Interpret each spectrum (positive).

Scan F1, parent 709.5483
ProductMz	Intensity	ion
59.062	25
264.266	33
301.216	27	C20H29O2+
341.207	49	C20H30NaO3+
369.351	552
632.630	214
650.638	28
669.558	129
704.579	109
709.550	999	precursor
ID: Tentatively the lipid CE 20:5;O (C47H74O3, [M+Na]+). Another ion of the same compound would help confirm this. Confidence 0.56. tR 9.0 min.

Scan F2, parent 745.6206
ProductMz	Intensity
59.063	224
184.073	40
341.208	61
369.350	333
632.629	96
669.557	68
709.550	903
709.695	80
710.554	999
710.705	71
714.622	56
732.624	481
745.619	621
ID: Ion formula probably C42H86N2O6P+. Much of the strong signal is not assigned to this ion. tR 9.0 min.

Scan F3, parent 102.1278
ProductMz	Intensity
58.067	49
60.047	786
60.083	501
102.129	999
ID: Ion formula probably C6H16N+. Much of the strong signal is not assigned to this ion. tR 9.1 min.

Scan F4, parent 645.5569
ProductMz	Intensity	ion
135.116	44	C10H15+
147.116	52	C11H15+
161.132	54	C12H17+
277.216	61	C18H29O2+
367.336	193	C27H43+
369.351	999	C27H45+
478.388	161
645.557	391	precursor
ID: Tentatively the lipid CE 18:4 (C45H72O2, [M+H]+). Confidence 0.59. tR 9.1 min.

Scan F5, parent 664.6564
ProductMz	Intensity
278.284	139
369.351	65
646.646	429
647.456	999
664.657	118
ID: Ion formula probably C43H86NO3+. A better scan would help confirm this. Much of the strong signal is not assigned to this ion. tR 9.1 min.

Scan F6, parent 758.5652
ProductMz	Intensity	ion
184.073	280	C5H15NO4P+
264.267	61	C18H34N+
278.283	212	C19H36N+
296.296	29	C19H38NO+
369.349	48
628.635	57
645.554	27
646.646	522
647.456	566
664.655	92
758.566	999	precursor
ID: Likely formula C42H80NO8P ([M+H]+, ion C42H81NO8P+). Confidence 0.88. tR 9.1 min.

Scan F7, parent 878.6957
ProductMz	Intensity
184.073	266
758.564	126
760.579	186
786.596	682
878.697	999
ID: Ion formula probably C52H97NO7P+. tR 9.1 min.

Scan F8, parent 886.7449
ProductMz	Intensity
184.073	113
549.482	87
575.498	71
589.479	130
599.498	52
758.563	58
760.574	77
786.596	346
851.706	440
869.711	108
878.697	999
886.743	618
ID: Composition C55H100NO7+; not identified further. A better scan would help confirm this. tR 9.1 min.

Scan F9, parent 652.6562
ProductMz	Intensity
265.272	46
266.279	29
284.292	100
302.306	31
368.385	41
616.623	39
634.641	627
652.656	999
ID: Composition C42H86NO3+; not identified further. A better scan would help confirm this. tR 9.1 min.

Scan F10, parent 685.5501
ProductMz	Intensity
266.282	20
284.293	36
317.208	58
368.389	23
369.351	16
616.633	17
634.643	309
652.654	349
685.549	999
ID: Ion formula probably C45H74NaO3+. A better scan would help confirm this. tR 9.1 min.

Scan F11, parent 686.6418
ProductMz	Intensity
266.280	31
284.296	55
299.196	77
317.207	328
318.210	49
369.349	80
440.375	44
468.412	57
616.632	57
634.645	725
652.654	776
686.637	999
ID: Composition C43H85NNaO3+; not identified further. Another ion of the same compound would help confirm this. tR 9.1 min.

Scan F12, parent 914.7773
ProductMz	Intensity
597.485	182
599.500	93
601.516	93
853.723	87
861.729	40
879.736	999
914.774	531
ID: No formula scored well. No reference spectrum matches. tR 9.1 min.

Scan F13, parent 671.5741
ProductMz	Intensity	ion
149.023	230
303.231	73	C20H31O2+
367.333	41
369.351	999	C27H45+
391.283	63
671.573	539	precursor
ID: Probably CE 20:5, C47H74O2, as [M+H]+. Confidence 0.73. tR 9.2 min.

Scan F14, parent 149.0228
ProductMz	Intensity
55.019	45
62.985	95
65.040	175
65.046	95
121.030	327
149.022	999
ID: Ion formula probably C8H5O3+. tR 9.2 min.

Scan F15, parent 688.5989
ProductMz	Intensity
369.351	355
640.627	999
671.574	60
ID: Ion formula probably C47H78NO2+. tR 9.2 min.

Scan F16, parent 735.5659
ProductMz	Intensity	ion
367.336	50	C27H43+
369.350	999
370.353	220
671.571	180
692.626	80
706.610	47
710.637	410
717.632	42
ID: Probably CE 22:6;O, C49H76O3, as [M+Na]+. Another ion of the same compound would help confirm this. Confidence 0.71. tR 9.2 min.

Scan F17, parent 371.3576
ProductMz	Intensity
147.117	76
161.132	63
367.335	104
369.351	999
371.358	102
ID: Fragments with one fitting formula: 161.132 C12H17+, 147.117 C11H15+. No formula scored well. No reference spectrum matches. tR 9.3 min.

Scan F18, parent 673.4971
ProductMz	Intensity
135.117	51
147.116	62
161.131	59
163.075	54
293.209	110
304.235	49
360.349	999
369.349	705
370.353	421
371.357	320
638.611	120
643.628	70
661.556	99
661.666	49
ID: Fragments with one fitting formula: 147.116 C11H15+, 135.117 C10H15+. No formula scored well. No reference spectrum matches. tR 9.3 min.

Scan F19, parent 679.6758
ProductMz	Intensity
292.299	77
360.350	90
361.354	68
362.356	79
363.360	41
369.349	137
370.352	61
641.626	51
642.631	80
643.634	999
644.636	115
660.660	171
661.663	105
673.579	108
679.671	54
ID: Reads as inorganic or metal-containing ion. Confidence 0.80. tR 9.3 min.

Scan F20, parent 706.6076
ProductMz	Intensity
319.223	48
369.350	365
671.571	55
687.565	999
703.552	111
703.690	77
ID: Ion formula probably C47H80NO3+. A better scan would help confirm this. Much of the strong signal is not assigned to this ion. tR 9.4 min.

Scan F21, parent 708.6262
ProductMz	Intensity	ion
295.226	43	C18H31O3+
367.335	151	C27H43+
369.351	999	C27H45+
671.572	52
673.587	230
687.567	637
703.548	75
703.692	45
708.626	319	precursor
ID: Ion formula probably C47H82NO3+. A better scan would help confirm this. Confidence 0.68. tR 9.4 min.

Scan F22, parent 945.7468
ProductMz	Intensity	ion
369.350	10
687.569	9
710.641	20
711.566	19	C47H76NaO3+
711.640	15
721.621	111
723.634	116
752.681	164	C52H89NaO+•
774.670	181
882.761	10
910.782	13
945.749	999	precursor
ID: Ion formula probably C59H102NaO7+. tR 9.5 min.

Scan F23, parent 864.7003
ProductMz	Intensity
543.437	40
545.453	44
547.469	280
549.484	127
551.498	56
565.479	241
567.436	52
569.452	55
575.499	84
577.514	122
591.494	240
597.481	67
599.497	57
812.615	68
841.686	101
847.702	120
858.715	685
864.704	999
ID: Ion formula probably C55H94NO6+. A better scan would help confirm this. tR 9.5 min.

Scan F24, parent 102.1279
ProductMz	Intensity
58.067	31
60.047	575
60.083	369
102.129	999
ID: Ion formula probably C6H16N+. tR 9.5 min.

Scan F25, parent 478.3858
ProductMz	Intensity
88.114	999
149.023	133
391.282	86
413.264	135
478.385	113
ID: Ion formula probably C29H52NO4+. A better scan would help confirm this. tR 9.5 min.

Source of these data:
Organism: Homo sapiens
Material: plasma
Dataset: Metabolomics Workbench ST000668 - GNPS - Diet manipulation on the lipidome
